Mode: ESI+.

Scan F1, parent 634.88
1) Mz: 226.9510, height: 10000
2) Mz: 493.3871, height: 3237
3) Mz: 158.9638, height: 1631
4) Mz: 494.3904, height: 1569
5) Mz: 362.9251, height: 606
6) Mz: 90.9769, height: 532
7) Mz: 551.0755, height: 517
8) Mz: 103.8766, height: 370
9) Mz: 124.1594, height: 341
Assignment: Likely inorganic or metal-containing ion. Elutes at 1397 s.

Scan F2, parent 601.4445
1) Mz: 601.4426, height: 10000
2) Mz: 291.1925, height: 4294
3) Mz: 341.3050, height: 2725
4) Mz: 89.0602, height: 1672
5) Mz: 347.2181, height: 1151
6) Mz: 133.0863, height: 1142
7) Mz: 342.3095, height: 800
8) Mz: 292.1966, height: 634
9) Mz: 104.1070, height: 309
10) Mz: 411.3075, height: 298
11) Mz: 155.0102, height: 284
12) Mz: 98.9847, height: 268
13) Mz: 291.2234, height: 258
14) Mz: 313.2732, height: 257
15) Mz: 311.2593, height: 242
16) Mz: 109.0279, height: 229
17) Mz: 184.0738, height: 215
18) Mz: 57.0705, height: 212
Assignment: Fragments with one fitting formula: 133.0863 C6H13O3+, 104.1070 C5H14NO+, 89.0602 C4H9O2+. Elutes at 1414 s.

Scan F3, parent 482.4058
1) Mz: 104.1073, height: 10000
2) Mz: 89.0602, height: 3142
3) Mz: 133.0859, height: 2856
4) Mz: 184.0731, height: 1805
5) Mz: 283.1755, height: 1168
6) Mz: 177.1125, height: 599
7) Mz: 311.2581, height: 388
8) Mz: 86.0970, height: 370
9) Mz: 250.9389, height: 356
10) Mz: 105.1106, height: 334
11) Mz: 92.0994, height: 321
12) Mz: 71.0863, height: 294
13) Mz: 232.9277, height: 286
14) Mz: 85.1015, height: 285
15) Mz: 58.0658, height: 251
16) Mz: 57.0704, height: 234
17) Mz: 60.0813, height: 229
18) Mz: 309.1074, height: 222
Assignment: Fragments with one fitting formula: 104.1073 C5H14NO+, 89.0602 C4H9O2+. Elutes at 1419 s.

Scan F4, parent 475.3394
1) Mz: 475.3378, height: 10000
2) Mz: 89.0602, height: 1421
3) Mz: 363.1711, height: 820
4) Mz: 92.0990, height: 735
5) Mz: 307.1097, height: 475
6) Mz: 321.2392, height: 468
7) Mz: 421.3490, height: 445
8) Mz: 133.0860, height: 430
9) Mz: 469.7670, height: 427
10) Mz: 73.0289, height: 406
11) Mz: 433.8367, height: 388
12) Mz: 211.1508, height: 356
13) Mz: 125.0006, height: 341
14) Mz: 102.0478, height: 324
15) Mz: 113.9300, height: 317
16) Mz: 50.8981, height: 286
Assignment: Fragments with one fitting formula: 89.0602 C4H9O2+, 73.0289 C3H5O2+. Elutes at 1397 s.

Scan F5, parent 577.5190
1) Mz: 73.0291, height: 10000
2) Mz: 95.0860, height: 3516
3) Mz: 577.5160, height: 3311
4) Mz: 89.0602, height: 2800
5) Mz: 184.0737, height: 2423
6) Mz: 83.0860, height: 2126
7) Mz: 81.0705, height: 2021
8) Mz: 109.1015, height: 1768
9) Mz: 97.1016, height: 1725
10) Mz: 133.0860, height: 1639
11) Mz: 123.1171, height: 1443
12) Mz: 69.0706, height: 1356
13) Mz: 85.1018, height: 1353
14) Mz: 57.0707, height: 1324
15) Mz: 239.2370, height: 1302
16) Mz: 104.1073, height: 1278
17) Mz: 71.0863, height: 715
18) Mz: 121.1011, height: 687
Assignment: Fragments with one fitting formula: 123.1171 C9H15+, 121.1011 C9H13+, 109.1015 C8H13+, 104.1073 C5H14NO+, 97.1016 C7H13+, 95.0860 C7H11+, 89.0602 C4H9O2+, 85.1018 C6H13+, 83.0860 C6H11+, 81.0705 C6H9+, 73.0291 C3H5O2+, 71.0863 C5H11+, 69.0706 C5H9+, 57.0707 C4H9+. Elutes at 1409 s.

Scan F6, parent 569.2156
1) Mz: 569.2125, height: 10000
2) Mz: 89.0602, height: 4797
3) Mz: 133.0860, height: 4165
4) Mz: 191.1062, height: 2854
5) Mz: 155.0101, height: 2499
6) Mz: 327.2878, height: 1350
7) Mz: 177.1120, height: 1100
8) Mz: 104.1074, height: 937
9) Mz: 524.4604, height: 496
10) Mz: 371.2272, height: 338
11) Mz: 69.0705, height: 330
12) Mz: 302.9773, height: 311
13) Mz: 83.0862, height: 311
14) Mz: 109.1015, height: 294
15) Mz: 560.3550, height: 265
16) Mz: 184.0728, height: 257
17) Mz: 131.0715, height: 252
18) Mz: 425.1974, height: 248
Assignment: Fragments with one fitting formula: 109.1015 C8H13+, 104.1074 C5H14NO+, 89.0602 C4H9O2+, 83.0862 C6H11+, 69.0705 C5H9+. Elutes at 1418 s.

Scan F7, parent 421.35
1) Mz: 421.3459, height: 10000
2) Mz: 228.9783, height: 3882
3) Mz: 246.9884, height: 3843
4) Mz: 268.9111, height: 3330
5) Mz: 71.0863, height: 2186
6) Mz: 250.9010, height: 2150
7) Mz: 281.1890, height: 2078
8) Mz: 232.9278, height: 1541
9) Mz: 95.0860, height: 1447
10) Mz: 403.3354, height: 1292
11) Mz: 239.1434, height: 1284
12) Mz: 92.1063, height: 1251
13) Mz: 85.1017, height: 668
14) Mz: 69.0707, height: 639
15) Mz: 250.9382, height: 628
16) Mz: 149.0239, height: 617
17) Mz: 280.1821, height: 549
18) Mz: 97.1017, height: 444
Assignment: Fragments with one fitting formula: 97.1017 C7H13+, 95.0860 C7H11+, 85.1017 C6H13+, 71.0863 C5H11+, 69.0707 C5H9+. Elutes at 1416 s.

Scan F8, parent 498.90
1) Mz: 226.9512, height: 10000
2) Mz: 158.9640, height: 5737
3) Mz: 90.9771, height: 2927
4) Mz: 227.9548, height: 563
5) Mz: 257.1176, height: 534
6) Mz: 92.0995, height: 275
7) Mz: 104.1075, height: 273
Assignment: Likely salt cluster ion: C7H3O10F6Na6+. Elutes at 1395 s.

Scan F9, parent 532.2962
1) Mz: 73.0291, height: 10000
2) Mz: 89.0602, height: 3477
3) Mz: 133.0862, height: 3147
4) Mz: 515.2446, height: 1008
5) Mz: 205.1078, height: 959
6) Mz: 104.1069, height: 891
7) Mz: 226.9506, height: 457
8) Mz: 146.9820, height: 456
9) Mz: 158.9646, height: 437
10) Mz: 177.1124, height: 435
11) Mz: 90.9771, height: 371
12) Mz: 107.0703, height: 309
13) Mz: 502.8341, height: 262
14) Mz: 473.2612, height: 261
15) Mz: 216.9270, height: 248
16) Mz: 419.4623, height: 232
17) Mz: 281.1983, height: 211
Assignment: Fragments with one fitting formula: 133.0862 C6H13O3+, 104.1069 C5H14NO+, 89.0602 C4H9O2+, 73.0291 C3H5O2+. Elutes at 1396 s.

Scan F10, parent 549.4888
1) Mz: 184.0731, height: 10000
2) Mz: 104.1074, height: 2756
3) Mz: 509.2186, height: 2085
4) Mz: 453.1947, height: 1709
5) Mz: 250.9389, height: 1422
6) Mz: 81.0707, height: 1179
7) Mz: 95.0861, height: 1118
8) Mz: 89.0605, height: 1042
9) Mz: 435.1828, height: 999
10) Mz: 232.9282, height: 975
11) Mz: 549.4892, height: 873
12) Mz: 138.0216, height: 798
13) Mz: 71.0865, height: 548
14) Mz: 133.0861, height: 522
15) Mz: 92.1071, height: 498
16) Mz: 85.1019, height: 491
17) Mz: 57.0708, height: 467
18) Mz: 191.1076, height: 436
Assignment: Fragments with one fitting formula: 133.0861 C6H13O3+, 104.1074 C5H14NO+, 95.0861 C7H11+, 89.0605 C4H9O2+, 81.0707 C6H9+. Elutes at 1418 s.

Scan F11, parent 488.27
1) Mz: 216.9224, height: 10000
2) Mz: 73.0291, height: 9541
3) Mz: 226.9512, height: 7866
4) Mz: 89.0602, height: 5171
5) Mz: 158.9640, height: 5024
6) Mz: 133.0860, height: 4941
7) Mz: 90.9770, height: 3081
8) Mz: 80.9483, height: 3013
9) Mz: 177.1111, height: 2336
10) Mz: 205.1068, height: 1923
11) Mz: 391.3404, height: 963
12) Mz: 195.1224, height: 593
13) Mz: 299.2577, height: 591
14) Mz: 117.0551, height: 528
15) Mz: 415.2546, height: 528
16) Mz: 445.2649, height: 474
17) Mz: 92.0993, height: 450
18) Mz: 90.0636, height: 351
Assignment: Fragments with one fitting formula: 117.0551 C5H9O3+, 89.0602 C4H9O2+, 73.0291 C3H5O2+. Elutes at 1396 s.

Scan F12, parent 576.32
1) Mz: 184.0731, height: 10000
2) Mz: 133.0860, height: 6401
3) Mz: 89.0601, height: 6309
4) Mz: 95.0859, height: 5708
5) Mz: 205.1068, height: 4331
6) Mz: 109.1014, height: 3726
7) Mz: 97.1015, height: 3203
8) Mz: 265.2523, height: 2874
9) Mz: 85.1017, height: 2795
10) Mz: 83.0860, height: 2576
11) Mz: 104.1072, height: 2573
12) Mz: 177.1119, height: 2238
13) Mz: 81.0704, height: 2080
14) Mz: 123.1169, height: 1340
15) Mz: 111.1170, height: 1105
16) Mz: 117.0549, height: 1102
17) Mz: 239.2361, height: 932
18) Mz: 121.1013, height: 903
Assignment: Fragments with one fitting formula: 123.1169 C9H15+, 121.1013 C9H13+, 117.0549 C5H9O3+, 111.1170 C8H15+, 109.1014 C8H13+, 104.1072 C5H14NO+, 97.1015 C7H13+, 95.0859 C7H11+, 89.0601 C4H9O2+, 85.1017 C6H13+, 83.0860 C6H11+, 81.0704 C6H9+. Elutes at 1412 s.

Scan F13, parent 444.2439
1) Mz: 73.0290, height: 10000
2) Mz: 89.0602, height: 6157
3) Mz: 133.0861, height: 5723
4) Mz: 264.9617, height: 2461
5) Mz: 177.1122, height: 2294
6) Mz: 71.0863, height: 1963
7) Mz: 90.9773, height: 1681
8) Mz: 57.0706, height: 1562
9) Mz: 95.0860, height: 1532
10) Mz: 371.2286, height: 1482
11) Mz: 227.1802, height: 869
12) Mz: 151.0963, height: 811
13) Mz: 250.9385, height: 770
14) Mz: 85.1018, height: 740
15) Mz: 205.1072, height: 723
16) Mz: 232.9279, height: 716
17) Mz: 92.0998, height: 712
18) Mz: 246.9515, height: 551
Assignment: Fragments with one fitting formula: 133.0861 C6H13O3+, 95.0860 C7H11+, 89.0602 C4H9O2+, 85.1018 C6H13+, 73.0290 C3H5O2+, 71.0863 C5H11+, 57.0706 C4H9+. Elutes at 1412 s.

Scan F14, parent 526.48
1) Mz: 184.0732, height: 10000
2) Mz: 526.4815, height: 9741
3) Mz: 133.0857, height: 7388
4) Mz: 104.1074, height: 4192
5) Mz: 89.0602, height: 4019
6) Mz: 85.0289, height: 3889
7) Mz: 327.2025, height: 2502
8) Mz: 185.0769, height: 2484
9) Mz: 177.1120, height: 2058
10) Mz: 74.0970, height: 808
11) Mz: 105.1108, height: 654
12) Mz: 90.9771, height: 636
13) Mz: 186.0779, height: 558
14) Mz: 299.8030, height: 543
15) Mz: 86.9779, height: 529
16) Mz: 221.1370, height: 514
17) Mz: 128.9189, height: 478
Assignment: Fragments with one fitting formula: 104.1074 C5H14NO+, 89.0602 C4H9O2+, 85.0289 C4H5O2+, 74.0970 C4H12N+. Elutes at 1408 s.

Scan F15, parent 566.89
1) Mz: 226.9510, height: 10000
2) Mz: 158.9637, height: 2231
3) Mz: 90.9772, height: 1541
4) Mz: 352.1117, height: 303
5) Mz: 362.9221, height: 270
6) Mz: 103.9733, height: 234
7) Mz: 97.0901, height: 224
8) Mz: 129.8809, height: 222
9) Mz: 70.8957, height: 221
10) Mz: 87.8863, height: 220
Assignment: Likely inorganic or metal-containing ion. Elutes at 1397 s.

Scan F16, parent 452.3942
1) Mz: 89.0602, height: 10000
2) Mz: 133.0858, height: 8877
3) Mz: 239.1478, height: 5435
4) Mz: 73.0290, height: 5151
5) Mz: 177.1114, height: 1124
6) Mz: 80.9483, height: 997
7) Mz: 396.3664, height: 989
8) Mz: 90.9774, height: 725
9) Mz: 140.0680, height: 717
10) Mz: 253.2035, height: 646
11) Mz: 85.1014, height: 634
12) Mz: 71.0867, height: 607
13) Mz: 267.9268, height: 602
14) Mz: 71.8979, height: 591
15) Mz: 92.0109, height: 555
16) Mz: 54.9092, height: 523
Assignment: Fragments with one fitting formula: 89.0602 C4H9O2+, 85.1014 C6H13+, 73.0290 C3H5O2+. Elutes at 1402 s.

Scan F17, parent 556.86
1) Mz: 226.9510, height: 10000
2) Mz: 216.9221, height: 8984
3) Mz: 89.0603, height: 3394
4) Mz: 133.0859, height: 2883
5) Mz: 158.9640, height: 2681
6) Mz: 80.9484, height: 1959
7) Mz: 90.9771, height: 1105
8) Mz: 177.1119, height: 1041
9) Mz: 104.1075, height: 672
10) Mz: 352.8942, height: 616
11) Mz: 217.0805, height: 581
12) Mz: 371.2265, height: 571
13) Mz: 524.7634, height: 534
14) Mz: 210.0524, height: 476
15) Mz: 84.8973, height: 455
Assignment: Likely inorganic or metal-containing ion. Elutes at 1397 s.

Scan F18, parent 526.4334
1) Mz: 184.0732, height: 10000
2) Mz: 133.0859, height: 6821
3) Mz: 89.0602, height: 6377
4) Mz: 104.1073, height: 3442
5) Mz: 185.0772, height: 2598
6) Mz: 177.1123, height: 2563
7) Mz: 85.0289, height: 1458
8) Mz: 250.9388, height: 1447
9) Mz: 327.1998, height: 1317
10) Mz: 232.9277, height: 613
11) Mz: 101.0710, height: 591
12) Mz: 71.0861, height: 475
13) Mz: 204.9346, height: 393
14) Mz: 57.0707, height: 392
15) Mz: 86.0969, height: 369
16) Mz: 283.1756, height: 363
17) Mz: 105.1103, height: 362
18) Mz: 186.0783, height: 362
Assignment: Fragments with one fitting formula: 104.1073 C5H14NO+, 101.0710 C4H9N2O+, 89.0602 C4H9O2+, 85.0289 C4H5O2+. Elutes at 1418 s.

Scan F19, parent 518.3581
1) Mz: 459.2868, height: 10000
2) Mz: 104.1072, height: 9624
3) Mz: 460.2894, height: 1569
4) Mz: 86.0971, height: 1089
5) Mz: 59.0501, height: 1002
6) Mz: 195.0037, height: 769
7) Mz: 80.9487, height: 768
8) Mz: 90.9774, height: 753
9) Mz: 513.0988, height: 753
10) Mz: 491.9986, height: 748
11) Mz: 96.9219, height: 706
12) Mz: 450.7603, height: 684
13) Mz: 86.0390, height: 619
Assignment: Fragments with one fitting formula: 104.1072 C5H14NO+, 86.0971 C5H12N+. Elutes at 1406 s.

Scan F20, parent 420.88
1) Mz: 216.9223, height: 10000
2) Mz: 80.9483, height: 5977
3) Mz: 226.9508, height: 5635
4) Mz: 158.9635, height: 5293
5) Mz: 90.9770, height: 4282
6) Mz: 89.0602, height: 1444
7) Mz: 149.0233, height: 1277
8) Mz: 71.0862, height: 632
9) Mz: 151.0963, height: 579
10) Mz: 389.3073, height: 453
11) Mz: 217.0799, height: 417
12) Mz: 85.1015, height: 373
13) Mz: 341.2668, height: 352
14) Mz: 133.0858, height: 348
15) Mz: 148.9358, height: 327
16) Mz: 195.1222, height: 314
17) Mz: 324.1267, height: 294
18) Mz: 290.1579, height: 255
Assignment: Likely inorganic or metal-containing ion. Elutes at 1397 s.

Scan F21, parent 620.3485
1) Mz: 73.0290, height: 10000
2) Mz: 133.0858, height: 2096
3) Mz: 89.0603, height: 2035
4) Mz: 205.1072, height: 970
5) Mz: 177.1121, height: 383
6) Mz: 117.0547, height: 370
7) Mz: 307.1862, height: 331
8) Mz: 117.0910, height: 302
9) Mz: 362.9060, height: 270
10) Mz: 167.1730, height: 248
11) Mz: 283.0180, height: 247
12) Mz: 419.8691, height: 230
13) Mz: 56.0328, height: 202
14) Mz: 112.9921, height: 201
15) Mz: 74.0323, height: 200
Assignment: Fragments with one fitting formula: 89.0603 C4H9O2+, 73.0290 C3H5O2+. Elutes at 1400 s.

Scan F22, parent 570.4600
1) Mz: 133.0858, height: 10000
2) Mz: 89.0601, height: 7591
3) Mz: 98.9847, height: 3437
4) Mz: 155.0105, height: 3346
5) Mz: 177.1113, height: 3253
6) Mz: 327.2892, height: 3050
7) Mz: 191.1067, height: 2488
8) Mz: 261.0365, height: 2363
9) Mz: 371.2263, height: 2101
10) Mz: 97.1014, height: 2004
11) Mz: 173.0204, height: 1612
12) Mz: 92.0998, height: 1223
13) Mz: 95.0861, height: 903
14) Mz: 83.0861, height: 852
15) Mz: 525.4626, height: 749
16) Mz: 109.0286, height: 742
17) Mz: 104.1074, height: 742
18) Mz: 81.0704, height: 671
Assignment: Fragments with one fitting formula: 109.0286 C6H5O2+, 104.1074 C5H14NO+, 97.1014 C7H13+, 95.0861 C7H11+, 89.0601 C4H9O2+, 83.0861 C6H11+, 81.0704 C6H9+. Elutes at 1419 s.

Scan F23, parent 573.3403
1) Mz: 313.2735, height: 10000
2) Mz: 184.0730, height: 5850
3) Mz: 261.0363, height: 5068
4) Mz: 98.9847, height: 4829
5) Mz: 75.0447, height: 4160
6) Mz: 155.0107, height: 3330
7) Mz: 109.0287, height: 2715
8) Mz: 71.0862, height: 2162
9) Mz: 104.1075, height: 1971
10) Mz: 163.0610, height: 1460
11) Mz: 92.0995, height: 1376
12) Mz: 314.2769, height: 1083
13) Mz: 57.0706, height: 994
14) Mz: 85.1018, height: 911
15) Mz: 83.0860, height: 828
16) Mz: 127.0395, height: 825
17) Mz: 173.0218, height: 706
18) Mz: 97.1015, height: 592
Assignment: Fragments with one fitting formula: 127.0395 C6H7O3+, 109.0287 C6H5O2+, 104.1075 C5H14NO+, 97.1015 C7H13+, 85.1018 C6H13+, 83.0860 C6H11+, 75.0447 C3H7O2+, 71.0862 C5H11+, 57.0706 C4H9+. Elutes at 1408 s.

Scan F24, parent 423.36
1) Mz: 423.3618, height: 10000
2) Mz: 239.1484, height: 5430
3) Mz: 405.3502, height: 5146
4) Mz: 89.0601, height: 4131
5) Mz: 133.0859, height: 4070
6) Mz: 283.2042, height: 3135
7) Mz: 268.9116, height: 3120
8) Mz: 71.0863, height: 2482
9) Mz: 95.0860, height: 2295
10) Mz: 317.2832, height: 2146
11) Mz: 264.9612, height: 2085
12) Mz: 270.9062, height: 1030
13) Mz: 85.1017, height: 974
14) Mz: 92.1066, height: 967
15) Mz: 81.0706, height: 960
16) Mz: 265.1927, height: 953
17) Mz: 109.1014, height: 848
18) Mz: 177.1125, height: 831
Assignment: Fragments with one fitting formula: 109.1014 C8H13+, 95.0860 C7H11+, 89.0601 C4H9O2+, 85.1017 C6H13+, 81.0706 C6H9+, 71.0863 C5H11+. Elutes at 1415 s.

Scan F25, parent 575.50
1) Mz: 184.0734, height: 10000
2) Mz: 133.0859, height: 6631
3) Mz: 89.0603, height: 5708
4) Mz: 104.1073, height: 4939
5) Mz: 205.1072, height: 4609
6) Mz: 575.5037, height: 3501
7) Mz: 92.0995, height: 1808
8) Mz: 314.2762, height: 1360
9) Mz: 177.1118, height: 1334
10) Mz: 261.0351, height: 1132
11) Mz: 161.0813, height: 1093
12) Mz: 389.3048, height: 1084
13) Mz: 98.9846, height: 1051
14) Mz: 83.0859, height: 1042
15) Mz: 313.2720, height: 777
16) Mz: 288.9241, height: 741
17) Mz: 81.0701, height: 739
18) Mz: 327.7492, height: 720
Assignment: Fragments with one fitting formula: 161.0813 C7H13O4+, 104.1073 C5H14NO+, 89.0603 C4H9O2+, 83.0859 C6H11+, 81.0701 C6H9+. Elutes at 1412 s.

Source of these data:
Organism: Theonella swinhoei
Mass spectrometer: Q Exactive
Preparation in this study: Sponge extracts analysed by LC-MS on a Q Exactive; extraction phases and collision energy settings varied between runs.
Project: Theonella swinhoei (white chemotype)
